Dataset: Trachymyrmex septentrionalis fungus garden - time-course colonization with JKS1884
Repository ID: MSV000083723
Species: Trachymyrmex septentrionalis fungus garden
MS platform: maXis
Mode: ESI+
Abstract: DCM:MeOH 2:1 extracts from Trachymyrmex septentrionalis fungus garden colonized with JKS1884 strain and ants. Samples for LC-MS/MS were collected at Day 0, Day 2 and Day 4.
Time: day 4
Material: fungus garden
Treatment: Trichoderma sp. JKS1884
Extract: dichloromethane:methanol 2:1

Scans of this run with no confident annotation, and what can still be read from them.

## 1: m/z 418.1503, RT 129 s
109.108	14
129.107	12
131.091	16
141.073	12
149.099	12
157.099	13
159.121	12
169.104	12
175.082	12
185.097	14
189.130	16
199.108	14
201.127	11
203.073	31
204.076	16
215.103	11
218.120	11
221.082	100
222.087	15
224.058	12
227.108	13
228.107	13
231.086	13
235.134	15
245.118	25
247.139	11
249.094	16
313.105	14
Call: Unassigned.

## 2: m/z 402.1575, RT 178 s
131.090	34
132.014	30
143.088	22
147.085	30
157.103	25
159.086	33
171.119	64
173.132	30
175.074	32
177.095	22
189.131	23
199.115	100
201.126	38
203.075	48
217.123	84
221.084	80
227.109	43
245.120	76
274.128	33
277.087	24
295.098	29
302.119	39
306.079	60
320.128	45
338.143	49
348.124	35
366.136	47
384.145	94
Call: Ion C18H28NO7S+, likely [M+H]+ of C18H27NO7S; structure open.
Assigned peaks: m/z 366.136 C18H24NO5S+ (2 H2O lost) | m/z 348.124 C15H24O7S+• | m/z 338.143 C17H24NO4S+ (CH2O2 + H2O lost) | m/z 320.128 C17H20O6+• | m/z 306.079 C15H16NO4S+ (C3H12O3 lost) | m/z 302.119 C14H22O5S+• | m/z 274.128 C16H20NOS+ | m/z 245.120 C15H17O3+ | m/z 227.109 C15H15O2+ | m/z 221.084 C15H11NO+• | m/z 217.123 C14H17O2+ | m/z 203.075 C9H15O3S+ | m/z 189.131 C10H21OS+ | m/z 177.095 C8H17O2S+ | m/z 173.132 C13H17+ | m/z 171.119 C13H15+ | m/z 159.086 C8H15OS+ | m/z 147.085 C7H15OS+ | m/z 131.090 C7H15S+

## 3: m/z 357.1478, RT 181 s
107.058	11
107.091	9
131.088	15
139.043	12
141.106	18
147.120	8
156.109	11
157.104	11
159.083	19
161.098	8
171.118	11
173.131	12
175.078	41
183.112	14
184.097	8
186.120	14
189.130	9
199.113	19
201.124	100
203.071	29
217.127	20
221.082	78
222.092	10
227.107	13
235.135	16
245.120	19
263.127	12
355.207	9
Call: By mass alone: 171.118 C13H15+.

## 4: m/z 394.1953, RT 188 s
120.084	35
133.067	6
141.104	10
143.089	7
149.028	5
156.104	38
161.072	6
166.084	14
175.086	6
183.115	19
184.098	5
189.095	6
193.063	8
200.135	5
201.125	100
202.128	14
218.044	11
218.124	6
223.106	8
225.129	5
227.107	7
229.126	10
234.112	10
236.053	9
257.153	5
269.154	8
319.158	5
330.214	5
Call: Tentatively Glu-Val-Phe, CC(C)C(NC(=O)C(N)CCC(=O)O)C(=O)NC(Cc1ccccc1)C(=O)O or a related isomer (C19H27N3O6, [M+H]+).
Assigned peaks: m/z 319.158 C18H23O5+ (CH5N3O lost) | m/z 257.153 C12H21N2O4+ | m/z 227.107 C15H15O2+ | m/z 225.129 C16H17O+ | m/z 218.044 C11H8NO4+ | m/z 201.125 C9H17N2O3+ | m/z 184.098 C9H14NO3+ | m/z 161.072 C9H9N2O+ | m/z 141.104 C7H13N2O+
Candidates for C19H27N3O6 [M+H]+, with the chance of each: Glu-Val-Phe, CC(C)C(NC(=O)C(N)CCC(=O)O)C(=O)NC(Cc1ccccc1)C(=O)O 0.08 | Asp-Leu-Phe, CC(C)CC(NC(=O)C(N)CC(=O)O)C(=O)NC(Cc1ccccc1)C(=O)O 0.04 | Asp-Ile-Phe, CCC(C)C(NC(=O)C(N)CC(=O)O)C(=O)NC(Cc1ccccc1)C(=O)O 0.03 | something else 0.85

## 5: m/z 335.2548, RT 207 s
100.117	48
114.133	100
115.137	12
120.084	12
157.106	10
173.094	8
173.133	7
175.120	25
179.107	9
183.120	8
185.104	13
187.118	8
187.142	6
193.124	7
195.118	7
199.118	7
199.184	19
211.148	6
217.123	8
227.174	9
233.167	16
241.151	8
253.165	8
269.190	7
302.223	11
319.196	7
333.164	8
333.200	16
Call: No annotation.

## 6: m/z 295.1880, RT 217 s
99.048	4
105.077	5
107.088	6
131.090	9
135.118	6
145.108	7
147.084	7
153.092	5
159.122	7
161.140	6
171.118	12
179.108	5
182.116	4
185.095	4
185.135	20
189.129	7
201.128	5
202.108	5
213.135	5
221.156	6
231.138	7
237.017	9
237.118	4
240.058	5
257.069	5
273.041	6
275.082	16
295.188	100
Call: By mass alone: 161.140 C6H17N4O+.

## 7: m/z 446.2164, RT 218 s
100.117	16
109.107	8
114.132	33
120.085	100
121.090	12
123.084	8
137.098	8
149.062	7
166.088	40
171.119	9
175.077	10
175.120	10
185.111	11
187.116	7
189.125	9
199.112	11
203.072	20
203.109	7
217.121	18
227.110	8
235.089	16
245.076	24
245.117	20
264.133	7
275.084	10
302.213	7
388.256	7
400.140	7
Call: Tentative composition C24H32NO7+.

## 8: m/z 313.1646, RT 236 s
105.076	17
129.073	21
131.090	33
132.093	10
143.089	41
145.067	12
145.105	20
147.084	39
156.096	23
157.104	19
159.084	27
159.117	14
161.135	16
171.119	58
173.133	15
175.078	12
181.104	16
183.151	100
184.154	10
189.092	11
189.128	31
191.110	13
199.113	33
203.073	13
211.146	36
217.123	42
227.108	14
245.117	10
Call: Ion formula C16H25O6+; adduct and structure open. This scan alone may not settle the call. Some main peaks are unassigned, so the spectrum may be mixed.

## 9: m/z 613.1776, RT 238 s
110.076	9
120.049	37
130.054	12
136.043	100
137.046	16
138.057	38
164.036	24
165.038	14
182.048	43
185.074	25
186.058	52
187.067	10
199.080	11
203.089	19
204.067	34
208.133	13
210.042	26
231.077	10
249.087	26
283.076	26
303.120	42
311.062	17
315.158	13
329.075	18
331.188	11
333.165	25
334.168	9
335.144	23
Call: By mass alone: 138.057 C7H8NO2+.

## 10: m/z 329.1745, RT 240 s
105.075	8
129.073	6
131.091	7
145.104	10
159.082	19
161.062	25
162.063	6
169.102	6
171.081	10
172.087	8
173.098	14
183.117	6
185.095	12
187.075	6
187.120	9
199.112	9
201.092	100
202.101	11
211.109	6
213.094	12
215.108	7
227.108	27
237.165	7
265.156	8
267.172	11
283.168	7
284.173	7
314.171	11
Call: Ion C20H25O4+, likely [M+H]+ of C20H24O4; structure open. This scan alone may not settle the call.
Assigned peaks: m/z 237.165 C18H21+ (C2H4O4 lost) | m/z 227.108 C15H15O2+ | m/z 215.108 C14H15O2+ | m/z 202.101 C13H14O2+• | m/z 201.092 C13H13O2+ | m/z 199.112 C14H15O+ | m/z 187.075 C12H11O2+ | m/z 183.117 C14H15+ | m/z 173.098 C12H13O+ | m/z 171.081 C12H11O+ | m/z 169.102 C13H13+ | m/z 161.062 C10H9O2+

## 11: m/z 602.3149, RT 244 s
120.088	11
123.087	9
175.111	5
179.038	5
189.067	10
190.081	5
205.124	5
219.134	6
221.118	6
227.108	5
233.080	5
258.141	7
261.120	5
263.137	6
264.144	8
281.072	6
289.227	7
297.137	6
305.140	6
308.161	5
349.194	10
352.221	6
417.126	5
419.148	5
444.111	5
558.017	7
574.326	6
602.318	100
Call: Ion C28H45N5NaO8+, likely [M+Na]+ of C28H45N5O8; structure open. Likely class: Peptidomimetics. Another ion of the same compound would help confirm this.
Assigned peaks: m/z 602.318 C28H45N5NaO8+ precursor | m/z 574.326 C27H45N5NaO7+ (CO lost) | m/z 419.148 C20H23N2O8+ | m/z 417.126 C16H20N5NaO7+• | m/z 258.141 C6H20N5O6+ | m/z 227.108 C15H15O2+ | m/z 221.118 C13H17O3+ | m/z 219.134 C9H19N2O4+ | m/z 205.124 C13H17O2+ | m/z 190.081 C4H13N3NaO4+

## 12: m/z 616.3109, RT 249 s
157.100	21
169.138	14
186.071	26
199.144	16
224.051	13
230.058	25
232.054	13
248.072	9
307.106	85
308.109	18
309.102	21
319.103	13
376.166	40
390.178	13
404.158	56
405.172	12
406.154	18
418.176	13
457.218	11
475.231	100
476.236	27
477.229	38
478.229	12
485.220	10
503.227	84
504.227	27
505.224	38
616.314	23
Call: Tentatively CC(C)C1NC(=O)C2CCCN2C(=O)C(CC(O)CCl)OC(=O)CCNC(=O)C(C)N(C)C(=O)C(C(C)C)N(C)C1=O or a related isomer (C28H46ClN5O8, [M+H]+). Likely class: Peptidomimetics.
Assigned peaks: m/z 616.314 C28H47ClN5O8+ precursor | m/z 505.224 C25H34ClN4O5+ | m/z 503.227 C22H36ClN4O7+ | m/z 477.229 C23H38ClO8+ | m/z 475.231 C21H36ClN4O6+ | m/z 418.176 C18H29ClN3O6+ | m/z 404.158 C12H27ClN5O8+ | m/z 390.178 C12H29ClN5O7+ | m/z 376.166 C16H27ClN3O5+ | m/z 199.144 C10H19N2O2+
Candidates for C28H46ClN5O8 [M+H]+, with the chance of each: CC(C)C1NC(=O)C2CCCN2C(=O)C(CC(O)CCl)OC(=O)CCNC(=O)C(C)N(C)C(=O)C(C(C)C)N(C)C1=O 0.35 | something else 0.65

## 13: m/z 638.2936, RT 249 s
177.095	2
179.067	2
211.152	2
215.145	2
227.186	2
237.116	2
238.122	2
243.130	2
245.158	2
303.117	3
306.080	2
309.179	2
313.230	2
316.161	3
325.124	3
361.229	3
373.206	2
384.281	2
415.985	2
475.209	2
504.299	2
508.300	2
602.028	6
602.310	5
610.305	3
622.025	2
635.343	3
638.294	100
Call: Ion formula C28H46ClN5NaO8+; adduct and structure open. Likely class: Peptidomimetics. Another ion of the same compound would help confirm this.
Assigned peaks: m/z 638.294 C28H46ClN5NaO8+ precursor | m/z 508.300 C24H43N3NaO7+ | m/z 245.158 C8H22N4NaO3+ | m/z 243.130 C6H19N4O6+ | m/z 215.145 C15H19O+ | m/z 179.067 C5H11N2O5+

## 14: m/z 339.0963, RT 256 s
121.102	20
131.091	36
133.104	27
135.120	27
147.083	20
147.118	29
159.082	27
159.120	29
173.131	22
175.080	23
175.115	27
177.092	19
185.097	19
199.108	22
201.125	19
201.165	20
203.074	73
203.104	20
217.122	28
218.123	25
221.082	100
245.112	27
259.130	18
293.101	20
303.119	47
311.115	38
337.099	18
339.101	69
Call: Ion C15H21ClNaO5+, likely [M+Na]+ of C15H21ClO5; structure open.

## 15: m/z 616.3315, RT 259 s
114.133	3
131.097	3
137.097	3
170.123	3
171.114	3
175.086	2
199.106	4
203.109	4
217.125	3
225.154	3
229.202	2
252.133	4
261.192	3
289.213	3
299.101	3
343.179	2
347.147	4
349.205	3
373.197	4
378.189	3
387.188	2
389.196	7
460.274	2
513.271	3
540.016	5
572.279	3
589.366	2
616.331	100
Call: Ion C29H47N5NaO8+, likely [M+Na]+ of C29H47N5O8; structure open. Likely class: Peptidomimetics. Another ion of the same compound would help confirm this.
Assigned peaks: m/z 616.331 C29H47N5NaO8+ precursor | m/z 261.192 C11H25N4O3+ | m/z 217.125 C14H17O2+ | m/z 203.109 C13H15O2+ | m/z 171.114 C8H15N2O2+ | m/z 137.097 C9H13O+
